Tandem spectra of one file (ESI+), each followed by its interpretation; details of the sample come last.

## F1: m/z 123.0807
abundant, >33%: 67.0551 [C5H7+]	95.0861 [C7H11+]	123.0807 [C8H11O+ (precursor)]
less abundant, 8-33%: 55.0551 [C4H7+]	79.0549 [C6H7+]	80.0502	81.0706 [C6H9+]	93.0705 [C7H9+]	105.0702 [C8H9+]	108.0574 [C7H8O+•]	119.0192
low abundance, <8%: 95.0498 [C6H7O+]	96.0450	101.0087
ID: Ion C8H11O+, likely [M+H]+ of C8H10O; structure open. Estimated probability 0.72. CE 27.5.

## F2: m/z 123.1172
abundant, >33%: 81.0705 [C6H9+]	123.1170 [C9H15+ (precursor)]
less abundant, 8-33%: 67.0550 [C5H7+]	79.0549 [C6H7+]	80.0502	95.0861 [C7H11+]	96.0449	119.0192
low abundance, <8%: 57.0708 [C4H9+]	95.0496	101.0088
ID: Best ion formula, uncertain: C9H15+. This spectrum alone may not be enough to confirm it. Estimated probability 0.63. CE 27.5.

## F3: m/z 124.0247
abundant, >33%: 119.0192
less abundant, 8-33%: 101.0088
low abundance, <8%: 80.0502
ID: Likely magnesium adduct ion: MgC4H6NO2+. Estimated probability 0.91. CE 27.5.

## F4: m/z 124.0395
abundant, >33%: 124.0396 [C6H6NO2+ (precursor)]
less abundant, 8-33%: 80.0502 [C5H6N+]	96.0450 [C5H6NO+]	119.0193
low abundance, <8%: 68.0502 [C4H6N+]	78.0344 [C5H4N+]	79.0545	81.0538	82.0658	83.0611	101.0088	107.0612	112.0397	114.1443
ID: [M+H]+ of C6H5NO2, probably nicotinic acid, O=C(O)c1cccnc1. Likely class: Pyridines and derivatives. Estimated probability 0.85. CE 27.5.
Chance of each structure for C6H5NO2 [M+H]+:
  nicotinic acid, O=C(O)c1cccnc1 (0.85)
  1,4-dihydrofuro[3,4-b]pyrrol-6-one, O=C1OCc2cc[nH]c21 (0.04)
  not listed (0.11)

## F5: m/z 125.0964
abundant, >33%: 55.0188 [C3H3O+]
less abundant, 8-33%: 55.0551 [C4H7+]	82.0659
low abundance, <8%: 69.9048	79.0550 [C6H7+]	81.0707 [C6H9+]	83.0498 [C5H7O+]	84.9604	108.0449	120.0198
ID: Best ion formula, uncertain: C8H13O+. This spectrum alone may not be enough to confirm it. Estimated probability 0.81. CE 27.5.
Chance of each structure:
  1,5-Octadien-3-one, C=CC(=O)CC=CCC as [M+H]+ (0.13)
  7-hydroxyoct-1-en-3-one, C=CC(=O)CCCC(C)O as [M+H-H2O]+ (0.05)
  5-hydroxyoct-1-en-3-one, C=CC(=O)CC(O)CCC as [M+H-H2O]+ (0.04)
  4-hydroxyoct-1-en-3-one, C=CC(=O)C(O)CCCC as [M+H-H2O]+ (0.04)
  not listed (0.74)

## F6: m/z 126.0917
abundant, >33%: 126.0916 [C7H12NO+ (precursor)]
less abundant, 8-33%: 55.0551 [C4H7+]	79.0549 [C6H7+]	81.0706 [C6H9+]	83.0863 [C6H11+]	97.0528	98.0606 [C5H8NO+]	108.0812 [C7H10N+]	109.0652 [C7H9O+]
low abundance, <8%: 56.0504 [C3H6N+]	69.0344 [C4H5O+]	70.0659 [C4H8N+]	80.0501 [C5H6N+]	84.0451 [C4H6NO+]	84.0815 [C5H10N+]	84.9603	91.0548 [C7H7+]	93.0579	96.0451 [C5H6NO+]	98.0970 [C6H12N+]	108.0448	121.0167
ID: Ion C7H12NO+, likely [M+H]+ of C7H11NO; structure open. Estimated probability 0.85. CE 27.5.
Chance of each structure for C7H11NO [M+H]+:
  4-ethyl-3-methyl-1,2-dihydropyrrol-5-one, CCC1=C(C)CNC1=O (0.16)
  4-propyl-1,2-dihydropyrrol-5-one, CCCC1=CCNC1=O (0.08)
  not listed (0.76)

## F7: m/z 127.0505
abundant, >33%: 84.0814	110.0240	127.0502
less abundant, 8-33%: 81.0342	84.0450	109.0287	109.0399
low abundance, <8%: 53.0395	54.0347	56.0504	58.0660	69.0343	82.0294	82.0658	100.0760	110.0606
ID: [M+H]+ of C5H6N2O2, probably Thymine, Cc1cnc(O)nc1O. CE 27.5.

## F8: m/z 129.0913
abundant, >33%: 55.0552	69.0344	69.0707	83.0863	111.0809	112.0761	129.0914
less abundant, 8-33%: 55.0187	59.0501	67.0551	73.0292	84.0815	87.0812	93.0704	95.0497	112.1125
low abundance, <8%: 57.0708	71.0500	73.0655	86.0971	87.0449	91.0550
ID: Mass differences fit H2O to 111.0809, C2H2O to 87.0812, CH2O2 to 83.0863, C2H4O2 to 69.0707. Low-mass fragments fit 111.0809 C7H11O+. CE 27.5.

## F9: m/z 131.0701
abundant, >33%: 71.0500 [C4H7O+]
low abundance, <8%: 57.0343 [C3H5O+]	86.0971	91.0548
ID: Best ion formula, uncertain: C6H11O3+. Estimated probability 0.79. CE 27.5.

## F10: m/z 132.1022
abundant, >33%: 86.0971 [C5H12N+]
ID: [M+H]+ of C6H13NO2; a weak lead is Leucine, CC(C)CC(N)C(=O)O or something close to it. Likely class: Carboxylic acids and derivatives. Estimated probability 0.56. CE 27.5.
Chance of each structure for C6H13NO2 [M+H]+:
  Leucine, CC(C)CC(N)C(=O)O (0.56)
  Isoleucine, CCC(C)C(N)C(=O)O (0.08)
  not listed (0.36)

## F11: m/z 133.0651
abundant, >33%: 105.0704 [C8H9+]	133.0652 [C9H9O+ (precursor)]
less abundant, 8-33%: 79.0550 [C6H7+]	91.0548 [C7H7+]	103.0547 [C8H7+]	118.0418 [C8H6O+•]
low abundance, <8%: 55.0551
ID: Ion C9H9O+, likely [M+H]+ of C9H8O; structure open. Estimated probability 0.72. CE 27.5.
Chance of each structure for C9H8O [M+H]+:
  6-methyl-1-benzofuran, Cc1ccc2ccoc2c1 (0.04)
  4-Methylbenzofuran, Cc1cccc2occc12 (0.03)
  5-methyl-1-benzofuran, Cc1ccc2occc2c1 (0.03)
  not listed (0.90)

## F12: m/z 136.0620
abundant, >33%: 136.0619 [C5H6N5+ (precursor)]
low abundance, <8%: 94.0405 [C4H4N3+]	119.0356 [C5H3N4+]
ID: Composition C5H6N5+; not identified further. Estimated probability 1.00. CE 27.5.

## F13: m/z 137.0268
abundant, >33%: 55.0187 [C3H3O+]	65.0064 [CH5OS+]	73.0292 [C3H5O2+]
less abundant, 8-33%: 119.0164 [C4H7O2S+]
ID: [M+H]+ of C4H8O3S, probably 3-methylsulfinylpropanoic acid, C[S+]([O-])CCC(=O)O. Likely class: Sulfoxides. Estimated probability 0.72. CE 27.5.
Chance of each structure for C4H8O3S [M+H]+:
  3-methylsulfinylpropanoic acid, C[S+]([O-])CCC(=O)O (0.72)
  not listed (0.28)

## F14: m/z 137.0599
abundant, >33%: 91.0548 [C7H7+]	119.0494 [C8H7O+]	137.0598 [C8H9O2+ (precursor)]
less abundant, 8-33%: 121.0651
low abundance, <8%: 65.0394 [C5H5+]
ID: Tentatively Phenylacetic acid, O=C(O)Cc1ccccc1 (C8H8O2, [M+H]+). Estimated probability 0.69. CE 27.5.
Chance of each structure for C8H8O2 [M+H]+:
  Phenylacetic acid, O=C(O)Cc1ccccc1 (0.69)
  2'-Hydroxyacetophenone, CC(=O)c1ccccc1O (0.05)
  3,4-Dihydroxystyrene, C=Cc1ccc(O)c(O)c1 (0.04)
  not listed (0.22)

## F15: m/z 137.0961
abundant, >33%: 122.0729 [C8H10O+•]	137.0962
less abundant, 8-33%: 67.0550 [C5H7+]	81.0706 [C6H9+]	91.0548 [C7H7+]	95.0861 [C7H11+]	107.0496 [C7H7O+]	109.1015 [C8H13+]	119.0857 [C9H11+]	121.0650 [C8H9O+]
low abundance, <8%: 79.0551 [C6H7+]	93.0705 [C7H9+]	119.0493	122.0370	135.0807
ID: Ion C9H13O+, likely [M+H]+ of C9H12O; structure open. Estimated probability 0.89. CE 27.5.
Chance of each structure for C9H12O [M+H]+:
  2,4,4-trimethylcyclohexa-2,5-dien-1-one, CC1=CC(C)(C)C=CC1=O (0.22)
  2,3,6-Trimethylphenol, Cc1ccc(C)c(O)c1C (0.15)
  2,3,5-trimethylphenol, Cc1cc(C)c(C)c(O)c1 (0.09)
  2,3,4-trimethylcyclohexa-2,5-dien-1-one, CC1=C(C)C(C)C=CC1=O (0.06)
  3,4,5-trimethylphenol, Cc1cc(O)cc(C)c1C (0.06)
  not listed (0.42)

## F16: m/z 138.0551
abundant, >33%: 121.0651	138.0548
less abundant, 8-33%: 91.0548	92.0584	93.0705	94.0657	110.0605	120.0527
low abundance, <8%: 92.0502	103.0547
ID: Composition C7H8NO2+; not identified further. CE 27.5.

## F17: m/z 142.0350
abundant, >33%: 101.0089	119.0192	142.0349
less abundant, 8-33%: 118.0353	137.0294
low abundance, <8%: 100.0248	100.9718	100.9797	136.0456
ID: Likely magnesium adduct ion: MgC4H8NO3+. Estimated probability 0.95. CE 27.5.

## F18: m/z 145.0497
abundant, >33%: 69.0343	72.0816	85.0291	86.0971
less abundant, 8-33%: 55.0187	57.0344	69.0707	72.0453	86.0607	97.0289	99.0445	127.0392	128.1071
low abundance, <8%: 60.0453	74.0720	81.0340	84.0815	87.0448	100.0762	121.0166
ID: Mass differences fit H2O to 127.0392, CH2O2 to 99.0445, C2H4O2 to 85.0291. Low-mass fragments fit 127.0392 C6H7O3+, 99.0445 C5H7O2+, 97.0289 C5H5O2+, 85.0291 C4H5O2+. CE 27.5.

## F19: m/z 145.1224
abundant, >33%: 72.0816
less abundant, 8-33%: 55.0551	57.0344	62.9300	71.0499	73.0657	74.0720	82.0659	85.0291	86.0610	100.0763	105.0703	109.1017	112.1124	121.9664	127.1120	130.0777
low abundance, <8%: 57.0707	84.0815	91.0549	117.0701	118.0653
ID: Composition C8H17O2+; not identified further. Some main peaks are unassigned, so the spectrum may be mixed. CE 27.5.

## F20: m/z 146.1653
abundant, >33%: 72.0815 [C4H10N+ (*CCCCN)]
less abundant, 8-33%: 57.0344	58.0660 [C3H8N+]	84.0450	84.0814	112.1124
low abundance, <8%: 82.0658	86.0606	91.0548	100.0762	119.0494	123.9647	129.1387 [C7H17N2+]	130.0497
ID: [M+H]+ of C7H19N3, probably spermidine, NCCCCNCCCN. Likely class: Organonitrogen compounds. Estimated probability 0.82. CE 27.5.
Chance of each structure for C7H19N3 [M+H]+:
  spermidine, NCCCCNCCCN (0.82)
  not listed (0.18)

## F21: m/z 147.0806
abundant, >33%: 119.0858 [C9H11+]
less abundant, 8-33%: 91.0548 [C7H7+]	117.0702 [C9H9+]	147.0805 [C10H11O+ (precursor)]
low abundance, <8%: 123.9646	129.0699 [C10H9+]
ID: Tentatively 2,4,6-trimethylbenzoic acid, Cc1cc(C)c(C(=O)O)c(C)c1 (C10H12O2, [M+H-H2O]+). Likely class: Benzene and substituted derivatives. Estimated probability 0.52. CE 27.5.
Chance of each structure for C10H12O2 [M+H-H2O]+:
  2,4,6-trimethylbenzoic acid, Cc1cc(C)c(C(=O)O)c(C)c1 (0.52)
  not listed (0.48)

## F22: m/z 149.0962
abundant, >33%: 93.0705 [C7H9+]	121.0287	149.0961 [C10H13O+ (precursor)]
less abundant, 8-33%: 65.0394 [C5H5+]	79.0550 [C6H7+]	91.0548 [C7H7+]	105.0703 [C8H9+]	121.0398	121.0652 [C8H9O+]	121.1015 [C9H13+]	131.0857 [C10H11+]
low abundance, <8%: 53.0394 [C4H5+]	93.0340 [C6H5O+]	95.0497 [C6H7O+]	103.0546 [C8H7+]	105.0450	106.0781	107.0858 [C8H11+]	111.0445	116.0625 [C9H8+•]	119.0856 [C9H11+]	133.0759
ID: Composition C10H13O+; not identified further. Estimated probability 1.00. CE 27.5.

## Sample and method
Species named by the depositors: Sagittaria trifolia
Mass spectrometer: Q Exactive
Study: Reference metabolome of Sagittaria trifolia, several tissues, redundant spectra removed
